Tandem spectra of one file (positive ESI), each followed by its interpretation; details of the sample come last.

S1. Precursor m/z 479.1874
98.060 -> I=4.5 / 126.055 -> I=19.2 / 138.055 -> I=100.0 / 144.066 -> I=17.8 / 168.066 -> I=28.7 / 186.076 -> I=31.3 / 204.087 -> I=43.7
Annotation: [M+H-H2O]+ of C19H32N2O13; probably (NAG)(NAM)-None, CC(=O)NC1C(OC2C(CO)OC(O)C(NC(C)=O)C2OC(C)C(=O)O)OC(CO)C(O)C1O or a near isomer. Class: Organooxygen compounds. tR 102 s.
Candidates, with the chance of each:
  (NAG)(NAM)-None, CC(=O)NC1C(OC2C(CO)OC(O)C(NC(C)=O)C2OC(C)C(=O)O)OC(CO)C(O)C1O as [M+H-H2O]+ 0.38
  (NAG)(anNAM)-None, CC(=O)NC1C(OC2C3COC(O3)C(NC(C)=O)C2OC(C)C(=O)O)OC(CO)C(O)C1O as [M+H]+ 0.07
  beta-MurNAc-(1->4)-GlcpNAc, CC(=O)NC1C(O)OC(CO)C(OC2OC(CO)C(O)C(OC(C)C(=O)O)C2NC(C)=O)C1O as [M+H-H2O]+ 0.07
  CC(=O)NC1C(OC(=O)C(C)OC2C(O)C(CO)OC(O)C2NC(C)=O)OC(CO)C(O)C1O as [M+H-H2O]+ 0.03
  none of these 0.45
Peaks:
  98.060: C5H8NO+
  126.055: C6H8NO2+
  138.055: C7H8NO2+
  144.066: C6H10NO3+
  168.066: C8H10NO3+
  186.076: C8H12NO4+
  204.087: C8H14NO5+

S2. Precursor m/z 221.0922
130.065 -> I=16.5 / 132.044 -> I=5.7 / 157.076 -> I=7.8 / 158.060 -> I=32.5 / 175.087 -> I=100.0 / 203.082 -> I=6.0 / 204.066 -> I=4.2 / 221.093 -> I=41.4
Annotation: Tentatively Oxindolylalanine, NC(CC1C(=O)Nc2ccccc21)C(=O)O (C11H12N2O3, [M+H]+). Class: Indoles and derivatives. tR 102 s.
Candidates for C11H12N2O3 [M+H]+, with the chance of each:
  Oxindolylalanine, NC(CC1C(=O)Nc2ccccc21)C(=O)O 0.64
  O=C(O)C1CC2c3ccccc3NOC2N1 0.04
  2-(3-amino-2-oxo-3,4-dihydro-1H-quinolin-4-yl)acetic acid, NC1C(=O)Nc2ccccc2C1CC(=O)O 0.04
  O=C(O)C1CC2(O)c3ccccc3NC2N1 0.03
  none of these 0.25
Peaks:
  130.065: C9H8N+
  132.044: C8H6NO+
  157.076: C10H9N2+
  158.060: C10H8NO+
  175.087: C10H11N2O+
  203.082: C11H11N2O2+
  204.066: C11H10NO3+
  221.093: C11H13N2O3+ (precursor)

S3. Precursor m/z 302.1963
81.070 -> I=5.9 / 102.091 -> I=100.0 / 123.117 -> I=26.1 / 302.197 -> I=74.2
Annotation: Tentatively CC1(C)CC(OC(=O)CCC(=O)O)CC(C)(C)N1CCO (C15H27NO5, [M+H]+). tR 106 s.
Candidates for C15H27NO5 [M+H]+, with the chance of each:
  CC1(C)CC(OC(=O)CCC(=O)O)CC(C)(C)N1CCO 0.65
  CC1(C)CC(O)CC(C)(C)N1CCOC(=O)CCC(=O)O 0.05
  CCON1C(C)(C)CC(OC(=O)CCC(=O)O)CC1(C)C 0.04
  CC(O)N1C(C)(C)CC(OC(=O)CCC(=O)O)CC1(C)C 0.03
  none of these 0.23
Peaks:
  81.070: C6H9+
  102.091: C5H12NO+
  123.117: C9H15+
  302.197: C15H28NO5+ (precursor)

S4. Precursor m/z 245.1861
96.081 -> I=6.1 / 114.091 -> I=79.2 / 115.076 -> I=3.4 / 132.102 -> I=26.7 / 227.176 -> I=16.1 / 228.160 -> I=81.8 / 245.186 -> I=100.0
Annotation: Likely N-(6-aminohexanoyl)-6-aminohexanoic acid, NCCCCCC(=O)NCCCCCC(=O)O (C12H24N2O3, [M+H]+). tR 107 s.
Candidates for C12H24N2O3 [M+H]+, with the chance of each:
  N-(6-aminohexanoyl)-6-aminohexanoic acid, NCCCCCC(=O)NCCCCCC(=O)O 0.74
  none of these 0.26
Peaks:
  96.081: C6H10N+
  114.091: C6H12NO+ from *C(=O)CCCCCN
  115.076: C6H11O2+ from *CCCCCC(=O)O
  132.102: C6H14NO2+ from *NCCCCCC(=O)O
  227.176: C12H23N2O2+
  228.160: C12H22NO3+
  245.186: C12H25N2O3+ (precursor)

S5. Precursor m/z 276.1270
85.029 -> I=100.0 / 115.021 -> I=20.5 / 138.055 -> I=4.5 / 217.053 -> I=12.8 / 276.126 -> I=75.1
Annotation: Best ion formula, uncertain: C12H22NO4S+. tR 111 s.
Peaks:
  85.029: C4H5O2+
  115.021: C5H7OS+
  138.055: C7H8NO2+
  217.053: C9H13O4S+
  276.126: C12H22NO4S+ (precursor)

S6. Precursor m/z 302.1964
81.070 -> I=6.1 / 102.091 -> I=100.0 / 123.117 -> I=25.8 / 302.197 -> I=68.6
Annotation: Tentatively CC1(C)CC(OC(=O)CCC(=O)O)CC(C)(C)N1CCO (C15H27NO5, [M+H]+). tR 111 s.
Candidates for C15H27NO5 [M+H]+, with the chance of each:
  CC1(C)CC(OC(=O)CCC(=O)O)CC(C)(C)N1CCO 0.55
  CC1(C)CC(O)CC(C)(C)N1CCOC(=O)CCC(=O)O 0.07
  CCON1C(C)(C)CC(OC(=O)CCC(=O)O)CC1(C)C 0.03
  none of these 0.35
Peaks:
  81.070: C6H9+
  102.091: C5H12NO+
  123.117: C9H15+
  302.197: C15H28NO5+ (precursor)

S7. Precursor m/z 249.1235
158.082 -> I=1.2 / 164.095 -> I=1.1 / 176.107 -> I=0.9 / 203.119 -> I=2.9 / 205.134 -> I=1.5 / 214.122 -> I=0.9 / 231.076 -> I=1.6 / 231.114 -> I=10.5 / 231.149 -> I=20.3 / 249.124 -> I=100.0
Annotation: Best ion formula, uncertain: C13H17N2O3+. tR 114 s.

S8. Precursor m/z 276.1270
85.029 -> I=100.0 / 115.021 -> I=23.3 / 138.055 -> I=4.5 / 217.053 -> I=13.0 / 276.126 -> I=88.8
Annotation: Best ion formula, uncertain: C12H22NO4S+. tR 117 s.
Peaks:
  85.029: C4H5O2+
  115.021: C5H7OS+
  138.055: C7H8NO2+
  217.053: C9H13O4S+
  276.126: C12H22NO4S+ (precursor)

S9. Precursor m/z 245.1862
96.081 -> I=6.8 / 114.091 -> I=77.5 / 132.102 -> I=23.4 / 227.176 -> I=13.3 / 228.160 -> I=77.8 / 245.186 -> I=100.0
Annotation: Likely N-(6-aminohexanoyl)-6-aminohexanoic acid, NCCCCCC(=O)NCCCCCC(=O)O (C12H24N2O3, [M+H]+). Class: Fatty Acyls. tR 117 s.
Candidates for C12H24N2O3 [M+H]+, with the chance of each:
  N-(6-aminohexanoyl)-6-aminohexanoic acid, NCCCCCC(=O)NCCCCCC(=O)O 0.74
  none of these 0.26
Peaks:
  96.081: C6H10N+
  114.091: C6H12NO+ from *C(=O)CCCCCN
  132.102: C6H14NO2+ from *NCCCCCC(=O)O
  227.176: C12H23N2O2+
  228.160: C12H22NO3+
  245.186: C12H25N2O3+ (precursor)

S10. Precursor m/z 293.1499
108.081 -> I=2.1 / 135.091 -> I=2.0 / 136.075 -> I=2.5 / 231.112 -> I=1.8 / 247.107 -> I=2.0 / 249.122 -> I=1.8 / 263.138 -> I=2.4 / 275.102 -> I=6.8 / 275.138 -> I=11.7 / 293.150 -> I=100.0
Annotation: Composition C15H21N2O4+; not identified further. tR 159 s.

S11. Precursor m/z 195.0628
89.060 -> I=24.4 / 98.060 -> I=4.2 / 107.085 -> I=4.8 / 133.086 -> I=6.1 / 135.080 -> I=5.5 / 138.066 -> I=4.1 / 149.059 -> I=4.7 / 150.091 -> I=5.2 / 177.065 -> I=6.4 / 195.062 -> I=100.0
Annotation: Best ion formula, uncertain: C8H12NaO4+. This scan alone may not settle the call. tR 161 s.

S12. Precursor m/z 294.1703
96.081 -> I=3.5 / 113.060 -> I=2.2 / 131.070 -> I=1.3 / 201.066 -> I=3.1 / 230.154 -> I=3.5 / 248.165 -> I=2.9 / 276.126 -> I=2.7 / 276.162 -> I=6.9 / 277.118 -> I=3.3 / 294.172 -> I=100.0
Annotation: Composition C16H24NO4+; not identified further. tR 165 s.
Peaks:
  96.081: C6H10N+
  113.060: C6H9O2+
  131.070: C6H11O3+
  230.154: C15H20NO+
  248.165: C15H22NO2+
  294.172: C16H24NO4+ (precursor)

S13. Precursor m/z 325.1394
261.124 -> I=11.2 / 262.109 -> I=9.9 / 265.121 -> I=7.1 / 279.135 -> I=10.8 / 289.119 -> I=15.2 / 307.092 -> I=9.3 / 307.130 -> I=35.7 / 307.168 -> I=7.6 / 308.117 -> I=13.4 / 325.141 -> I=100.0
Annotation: C15H21N2O6+; most likely C15H20N2O6 as [M+H]+. No structure assigned. tR 171 s.
Peaks:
  261.124: C14H17N2O3+
  289.119: C15H17N2O4+
  307.130: C15H19N2O5+
  325.141: C15H21N2O6+ (precursor)

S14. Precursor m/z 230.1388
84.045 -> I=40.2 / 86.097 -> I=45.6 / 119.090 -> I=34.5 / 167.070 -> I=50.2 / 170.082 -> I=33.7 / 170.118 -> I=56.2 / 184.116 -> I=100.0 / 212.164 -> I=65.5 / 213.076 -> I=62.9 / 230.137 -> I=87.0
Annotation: C11H20NO4+; most likely C11H19NO4 as [M+H]+. No structure assigned. tR 177 s.
Peaks:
  84.045: C4H6NO+
  86.097: C5H12N+
  167.070: C9H11O3+
  170.082: C8H12NO3+
  170.118: C9H16NO2+
  230.137: C11H20NO4+ (precursor)

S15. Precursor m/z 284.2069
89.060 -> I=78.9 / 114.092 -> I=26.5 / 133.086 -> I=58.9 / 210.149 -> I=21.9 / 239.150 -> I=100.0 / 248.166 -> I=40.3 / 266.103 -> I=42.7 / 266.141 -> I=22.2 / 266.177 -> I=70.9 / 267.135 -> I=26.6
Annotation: Composition C12H30NO6+; not identified further. This scan alone may not settle the call. tR 178 s.

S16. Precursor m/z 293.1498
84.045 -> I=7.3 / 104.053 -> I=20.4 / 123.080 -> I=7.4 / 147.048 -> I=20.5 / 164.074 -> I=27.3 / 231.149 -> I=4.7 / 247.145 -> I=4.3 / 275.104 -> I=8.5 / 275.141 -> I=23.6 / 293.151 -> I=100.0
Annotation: Best ion formula, uncertain: C15H21N2O4+. tR 184 s.

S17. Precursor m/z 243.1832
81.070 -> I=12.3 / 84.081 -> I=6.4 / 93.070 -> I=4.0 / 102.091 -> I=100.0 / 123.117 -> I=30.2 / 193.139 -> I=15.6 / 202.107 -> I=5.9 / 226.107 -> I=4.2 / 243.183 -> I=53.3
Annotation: Fragments with one fitting formula: 123.117 C9H15+, 102.091 C5H12NO+, 84.081 C5H10N+, 81.070 C6H9+. No confident formula. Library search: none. tR 185 s.

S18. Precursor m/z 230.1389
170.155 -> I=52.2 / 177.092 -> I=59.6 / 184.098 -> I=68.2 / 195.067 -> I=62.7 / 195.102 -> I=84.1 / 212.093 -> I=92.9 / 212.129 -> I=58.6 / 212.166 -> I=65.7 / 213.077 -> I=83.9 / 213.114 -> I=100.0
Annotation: Composition C11H20NO4+; not identified further. tR 189 s.
Candidates, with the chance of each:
  3-(2-ethoxyphenoxy)propane-1,2-diol, CCOc1ccccc1OCC(O)CO as [M+NH4]+ 0.19
  CCC1C(=O)C(O)CN1CCCCC(=O)O as [M+H]+ 0.03
  none of these 0.78
Peaks:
  195.102: C11H15O3+
  212.129: C11H18NO3+

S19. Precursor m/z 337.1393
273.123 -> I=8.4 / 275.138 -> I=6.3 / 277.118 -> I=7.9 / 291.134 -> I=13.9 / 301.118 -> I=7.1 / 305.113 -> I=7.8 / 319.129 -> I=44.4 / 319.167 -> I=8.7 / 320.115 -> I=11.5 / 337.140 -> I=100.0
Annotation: C16H21N2O6+; most likely C16H20N2O6 as [M+H]+. No structure assigned. tR 193 s.
Peaks:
  273.123: C15H17N2O3+
  277.118: C14H17N2O4+
  291.134: C15H19N2O4+
  305.113: C15H17N2O5+
  319.129: C16H19N2O5+
  337.140: C16H21N2O6+ (precursor)

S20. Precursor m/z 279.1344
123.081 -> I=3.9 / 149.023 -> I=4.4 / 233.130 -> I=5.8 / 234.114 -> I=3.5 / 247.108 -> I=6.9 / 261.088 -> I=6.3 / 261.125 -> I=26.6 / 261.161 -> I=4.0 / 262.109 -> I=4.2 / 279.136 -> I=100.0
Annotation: Neutral losses: NH3 to 262.109, H2O to 261.125, CH4O to 247.108, CH2O2 to 233.130. Fragments with one fitting formula: 123.081 C8H11O+. No confident formula. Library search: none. tR 195 s.

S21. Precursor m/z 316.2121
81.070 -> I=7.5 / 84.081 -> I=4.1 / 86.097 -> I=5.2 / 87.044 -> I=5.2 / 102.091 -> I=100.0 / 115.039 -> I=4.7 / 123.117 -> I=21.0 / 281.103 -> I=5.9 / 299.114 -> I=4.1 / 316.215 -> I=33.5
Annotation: C16H30NO5+; most likely C16H29NO5 as [M+H]+. No structure assigned. tR 197 s.
Peaks:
  81.070: C6H9+
  84.081: C5H10N+
  86.097: C5H12N+
  87.044: C4H7O2+
  102.091: C5H12NO+
  115.039: C5H7O3+
  123.117: C9H15+
  316.215: C16H30NO5+ (precursor)

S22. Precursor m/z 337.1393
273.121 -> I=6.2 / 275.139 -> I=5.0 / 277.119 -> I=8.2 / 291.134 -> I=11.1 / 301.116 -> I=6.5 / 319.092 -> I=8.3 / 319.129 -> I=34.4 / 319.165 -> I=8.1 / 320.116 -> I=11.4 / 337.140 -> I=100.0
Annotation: Best ion formula, uncertain: C16H21N2O6+. tR 199 s.
Peaks:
  273.121: C12H19NO6+•
  275.139: C15H19N2O3+
  277.119: C14H17N2O4+
  291.134: C15H19N2O4+
  319.129: C16H19N2O5+
  337.140: C16H21N2O6+ (precursor)

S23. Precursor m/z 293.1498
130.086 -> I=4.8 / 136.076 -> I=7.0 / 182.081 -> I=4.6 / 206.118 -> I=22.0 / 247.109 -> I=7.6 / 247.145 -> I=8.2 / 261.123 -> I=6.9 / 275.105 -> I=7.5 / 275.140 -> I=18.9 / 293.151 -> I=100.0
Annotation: C15H21N2O4+; most likely C15H20N2O4 as [M+H]+. No structure assigned. tR 202 s.
Candidates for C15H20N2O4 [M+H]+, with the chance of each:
  Epiderstatin, CC1CC(C)C(O)=NC1=CC(=O)CC1CC(=O)N=C(O)C1 0.37
  Bripiodionen, CC(C)C1OC(=C2C(=O)C(CC(N)=O)N=C2O)C=CC1C 0.10
  none of these 0.53
Peaks:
  130.086: C6H12NO2+
  136.076: C8H10NO+
  182.081: C9H12NO3+
  206.118: C12H16NO2+
  261.123: C14H17N2O3+
  293.151: C15H21N2O4+ (precursor)

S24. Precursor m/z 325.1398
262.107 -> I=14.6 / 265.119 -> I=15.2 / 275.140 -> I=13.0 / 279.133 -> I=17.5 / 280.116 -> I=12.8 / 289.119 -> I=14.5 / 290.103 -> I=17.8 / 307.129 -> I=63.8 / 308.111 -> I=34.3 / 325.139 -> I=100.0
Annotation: C15H21N2O6+; most likely C15H20N2O6 as [M+H]+. No structure assigned. tR 205 s.
Peaks:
  262.107: C14H16NO4+
  265.119: C13H17N2O4+
  289.119: C15H17N2O4+
  290.103: C15H16NO5+
  307.129: C15H19N2O5+
  325.139: C15H21N2O6+ (precursor)

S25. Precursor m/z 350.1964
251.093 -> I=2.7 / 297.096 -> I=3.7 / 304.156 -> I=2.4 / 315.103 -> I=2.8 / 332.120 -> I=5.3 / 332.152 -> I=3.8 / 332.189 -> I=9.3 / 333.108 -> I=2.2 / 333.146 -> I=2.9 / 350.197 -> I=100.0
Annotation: Best ion formula, uncertain: C19H28NO5+. This scan alone may not settle the call. tR 206 s.

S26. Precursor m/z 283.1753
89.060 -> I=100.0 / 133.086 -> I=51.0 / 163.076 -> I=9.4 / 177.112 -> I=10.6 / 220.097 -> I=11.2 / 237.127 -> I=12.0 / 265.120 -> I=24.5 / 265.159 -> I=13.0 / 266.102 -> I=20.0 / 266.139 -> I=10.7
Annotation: Fragments with one fitting formula: 133.086 C6H13O3+, 89.060 C4H9O2+. Often a marker: 133.086 (polyethylene glycol unit), 89.060 (polyethylene glycol unit); isomers are possible. Formula candidates: C12H27O7+ (score 0.19, explains 39%). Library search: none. tR 209 s.

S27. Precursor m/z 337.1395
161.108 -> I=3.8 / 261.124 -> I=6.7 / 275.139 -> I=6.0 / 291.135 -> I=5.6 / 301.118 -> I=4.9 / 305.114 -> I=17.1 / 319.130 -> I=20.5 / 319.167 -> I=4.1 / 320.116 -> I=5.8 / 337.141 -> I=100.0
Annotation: Composition C16H21N2O6+; not identified further. tR 212 s.
Peaks:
  161.108: C10H13N2+
  261.124: C14H17N2O3+
  275.139: C15H19N2O3+
  291.135: C15H19N2O4+
  301.118: C16H17N2O4+
  305.114: C15H17N2O5+
  337.141: C16H21N2O6+ (precursor)

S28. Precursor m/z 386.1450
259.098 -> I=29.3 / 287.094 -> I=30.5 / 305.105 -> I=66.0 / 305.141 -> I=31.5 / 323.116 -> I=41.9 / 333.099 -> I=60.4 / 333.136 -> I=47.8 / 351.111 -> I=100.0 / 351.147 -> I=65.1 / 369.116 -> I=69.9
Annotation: Composition C17H24NO9+; not identified further. This scan alone may not settle the call. tR 214 s.

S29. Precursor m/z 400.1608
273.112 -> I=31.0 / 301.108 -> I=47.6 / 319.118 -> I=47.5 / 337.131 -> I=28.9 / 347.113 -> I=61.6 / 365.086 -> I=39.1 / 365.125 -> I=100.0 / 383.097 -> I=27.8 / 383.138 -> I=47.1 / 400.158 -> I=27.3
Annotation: C18H26NO9+; most likely C18H22O9 as [M+NH4]+. No structure assigned. tR 222 s.
Peaks:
  273.112: C16H17O4+
  301.108: C17H17O5+
  319.118: C17H19O6+
  347.113: C18H19O7+
  400.158: C18H26NO9+ (precursor)

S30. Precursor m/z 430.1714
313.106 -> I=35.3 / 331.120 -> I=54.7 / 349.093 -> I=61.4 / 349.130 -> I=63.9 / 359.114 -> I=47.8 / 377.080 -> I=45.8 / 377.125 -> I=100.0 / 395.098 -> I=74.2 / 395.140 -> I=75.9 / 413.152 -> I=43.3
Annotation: C19H28NO10+; most likely C19H24O10 as [M+NH4]+. No structure assigned. tR 222 s.

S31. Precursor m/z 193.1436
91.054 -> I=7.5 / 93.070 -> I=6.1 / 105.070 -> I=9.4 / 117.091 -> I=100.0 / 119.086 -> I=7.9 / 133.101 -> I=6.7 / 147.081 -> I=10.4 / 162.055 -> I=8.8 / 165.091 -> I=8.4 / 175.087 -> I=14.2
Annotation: C9H21O4+; most likely C9H20O4 as [M+H]+. No structure assigned. tR 223 s.
Peaks:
  91.054: C7H7+
  93.070: C7H9+
  105.070: C8H9+
  117.091: C6H13O2+

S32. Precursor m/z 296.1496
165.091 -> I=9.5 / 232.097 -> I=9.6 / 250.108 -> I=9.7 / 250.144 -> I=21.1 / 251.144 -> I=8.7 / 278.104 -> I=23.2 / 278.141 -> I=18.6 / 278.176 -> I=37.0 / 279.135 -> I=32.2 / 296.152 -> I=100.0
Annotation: Neutral losses: CH2O2 to 250.144, C2H6O to 250.108. Fragments with one fitting formula: 165.091 C10H13O2+. No confident formula. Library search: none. tR 223 s.

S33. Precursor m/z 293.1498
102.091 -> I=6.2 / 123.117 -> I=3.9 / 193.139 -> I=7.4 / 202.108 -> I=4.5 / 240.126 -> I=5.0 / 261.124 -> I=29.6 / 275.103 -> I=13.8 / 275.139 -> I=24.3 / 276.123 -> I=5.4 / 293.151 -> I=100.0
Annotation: C15H21N2O4+; most likely C15H20N2O4 as [M+H]+. No structure assigned. tR 224 s.
Peaks:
  102.091: C5H12NO+
  123.117: C9H15+
  202.108: C9H16NO4+
  240.126: C15H16N2O+•
  261.124: C14H17N2O3+
  275.139: C15H19N2O3+
  276.123: C15H18NO4+
  293.151: C15H21N2O4+ (precursor)

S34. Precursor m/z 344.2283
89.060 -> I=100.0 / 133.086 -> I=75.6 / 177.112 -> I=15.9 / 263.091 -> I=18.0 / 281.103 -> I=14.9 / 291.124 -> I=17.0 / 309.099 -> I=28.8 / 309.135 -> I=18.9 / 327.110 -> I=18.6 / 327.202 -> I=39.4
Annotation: [M+NH4]+ of C14H30O8; probably heptaethylene glycol, OCCOCCOCCOCCOCCOCCOCCO or a near isomer. tR 230 s.
Candidates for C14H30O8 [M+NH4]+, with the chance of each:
  heptaethylene glycol, OCCOCCOCCOCCOCCOCCOCCO 0.14
  none of these 0.86
Peaks:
  89.060: C4H9O2+
  133.086: C6H13O3+
  177.112: C8H17O4+
  327.202: C14H31O8+

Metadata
Mass spectrometer: Q Exactive
Preparation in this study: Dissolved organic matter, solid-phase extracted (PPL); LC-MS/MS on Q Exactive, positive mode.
Sample: method: Q Exactive, positive mode, MS2; material: dissolved organic matter
Title: DOM Interlab-LCMS Lab1
Tags: DOM, Interlab compariso
Repository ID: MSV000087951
